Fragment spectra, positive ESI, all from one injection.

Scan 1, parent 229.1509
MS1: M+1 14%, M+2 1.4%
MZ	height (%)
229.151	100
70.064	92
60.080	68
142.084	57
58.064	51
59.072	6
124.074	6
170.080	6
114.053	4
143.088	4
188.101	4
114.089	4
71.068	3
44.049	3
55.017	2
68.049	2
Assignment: Tentative composition C11H21N2O3+. Retention 128 s. Energy setting: 20.
Annotated peaks: 58.064 = C3H8N+; 60.080 = C3H10N+; 70.064 = C4H8N+; 114.053 = C5H8NO2+; 114.089 = C6H12NO+; 124.074 = C7H10NO+; 142.084 = C7H12NO2+ loss of C4H9NO; 170.080 = C8H12NO3+ loss of C3H9N; 229.151 = C11H21N2O3+ (precursor)

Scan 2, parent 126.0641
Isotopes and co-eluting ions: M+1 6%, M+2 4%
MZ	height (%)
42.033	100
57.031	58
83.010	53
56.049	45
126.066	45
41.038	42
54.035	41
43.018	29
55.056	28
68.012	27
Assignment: Tentative composition C5H8N3O+. This scan alone may not settle the call. Retention 127 s. Energy setting: 20.
Annotated peaks: 41.038 = C3H5+ loss of C2H3N3O; 42.033 = C2H4N+ loss of C3H4N2O; 43.018 = C2H3O+ loss of C3H5N3; 54.035 = C3H4N+ loss of C2H4N2O; 55.056 = C4H7+ loss of CHN3O; 56.049 = C3H6N+ loss of C2H2N2O; 68.012 = C3H2NO+ loss of C2H6N2; 126.066 = C5H8N3O+ (precursor)
Structure candidates for C5H7N3O [M+H]+, most likely first: 1-Methylcytosine, Cn1ccc(N)nc1=O (0.05); 5-methylcytosine, Cc1cnc(=O)[nH]c1N (0.03); 2-methoxypyrimidin-4-amine, COc1nccc(N)n1 (0.03); none of these (0.89)

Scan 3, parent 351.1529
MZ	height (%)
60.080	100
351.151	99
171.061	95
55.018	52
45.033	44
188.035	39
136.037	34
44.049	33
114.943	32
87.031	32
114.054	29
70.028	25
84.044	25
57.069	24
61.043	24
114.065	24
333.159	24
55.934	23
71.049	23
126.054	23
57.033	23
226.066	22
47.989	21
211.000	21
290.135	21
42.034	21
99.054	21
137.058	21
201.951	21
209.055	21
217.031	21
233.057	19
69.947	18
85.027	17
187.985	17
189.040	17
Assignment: Fragments with one fitting formula: 70.028 C3H4NO+, 60.080 C3H10N+, 57.069 C4H9+, 57.033 C3H5O+, 55.018 C3H3O+, 45.033 C2H5O+, 44.049 C2H6N+, 42.034 C2H4N+. Candidate ion formulas, none certain: C17H23N2O6+, score 0.25. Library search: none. The spectrum may be mixed. Retention 126 s. Energy setting: 20.

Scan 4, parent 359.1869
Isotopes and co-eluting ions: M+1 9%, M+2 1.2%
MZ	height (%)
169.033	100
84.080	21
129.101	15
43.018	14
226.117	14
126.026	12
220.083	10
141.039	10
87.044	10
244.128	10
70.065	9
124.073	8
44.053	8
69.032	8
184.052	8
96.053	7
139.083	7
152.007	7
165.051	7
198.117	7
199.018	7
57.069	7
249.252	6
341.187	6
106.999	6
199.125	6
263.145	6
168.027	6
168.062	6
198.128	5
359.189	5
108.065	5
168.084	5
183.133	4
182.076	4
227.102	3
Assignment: Fragments with one fitting formula: 87.044 C4H7O2+, 84.080 C5H10N+, 70.065 C4H8N+, 57.069 C4H9+, 43.018 C2H3O+. Often a marker: 84.080 (lysine or pipecolate immonium); isomers are possible. Formula: undetermined. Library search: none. Retention 128 s. Energy setting: 20.

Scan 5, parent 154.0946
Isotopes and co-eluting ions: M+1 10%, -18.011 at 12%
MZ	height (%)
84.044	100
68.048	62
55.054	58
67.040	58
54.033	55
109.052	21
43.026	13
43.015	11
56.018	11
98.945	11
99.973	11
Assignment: Tentative composition C7H12N3O+. This scan alone may not settle the call. Retention 126 s. Energy setting: 20.
Annotated peaks: 54.033 = C3H4N+; 55.054 = C4H7+ loss of C3H5N3O; 68.048 = C4H6N+ loss of C3H6N2O; 84.044 = C4H6NO+ loss of C3H6N2

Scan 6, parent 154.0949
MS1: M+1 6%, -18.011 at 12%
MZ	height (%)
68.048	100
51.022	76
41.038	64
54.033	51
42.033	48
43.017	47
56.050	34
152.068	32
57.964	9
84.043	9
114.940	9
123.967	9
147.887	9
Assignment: Tentative composition C7H12N3O+. This scan alone may not settle the call. Retention 128 s. Energy setting: 20.
Annotated peaks: 41.038 = C3H5+; 42.033 = C2H4N+; 43.017 = C2H3O+; 51.022 = C4H3+; 54.033 = C3H4N+; 56.050 = C3H6N+ loss of C4H6N2O; 68.048 = C4H6N+ loss of C3H6N2O; 84.043 = C4H6NO+ loss of C3H6N2

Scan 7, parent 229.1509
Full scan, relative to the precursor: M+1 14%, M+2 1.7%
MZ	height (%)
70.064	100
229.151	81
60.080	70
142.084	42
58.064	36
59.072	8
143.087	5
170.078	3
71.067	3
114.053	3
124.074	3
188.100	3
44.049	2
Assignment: Tentative composition C11H21N2O3+. Retention 128 s. Energy setting: 20.
Annotated peaks: 58.064 = C3H8N+; 60.080 = C3H10N+; 70.064 = C4H8N+; 142.084 = C7H12NO2+ loss of C4H9NO; 229.151 = C11H21N2O3+ (precursor)

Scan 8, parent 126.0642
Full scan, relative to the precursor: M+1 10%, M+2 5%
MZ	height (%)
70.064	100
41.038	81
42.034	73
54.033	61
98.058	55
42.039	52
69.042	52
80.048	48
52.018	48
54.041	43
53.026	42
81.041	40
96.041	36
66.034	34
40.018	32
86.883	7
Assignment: Fragments with one fitting formula: 70.064 C4H8N+, 69.042 C3H5N2+, 54.033 C3H4N+, 42.034 C2H4N+, 41.038 C3H5+, 40.018 C2H2N+. Often a marker: 70.064 (proline immonium); isomers are possible. Candidate ion formulas, none certain: C5H8N3O+, score 0.43. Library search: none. Retention 128 s. Energy setting: 20.

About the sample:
Sample origin: Homo sapiens
Acquired on: Bruker TIMS tof MS
Material: urine
Extract: untreated raw urine
Sample metadata: chromatography: Reversed phase; Bruker Intensity Solo 1.8 C18-2 (2.1 × 100 mm 1.8 μm 90 Å); sample source: Urine; factor: Metabolite peak Area
Dataset: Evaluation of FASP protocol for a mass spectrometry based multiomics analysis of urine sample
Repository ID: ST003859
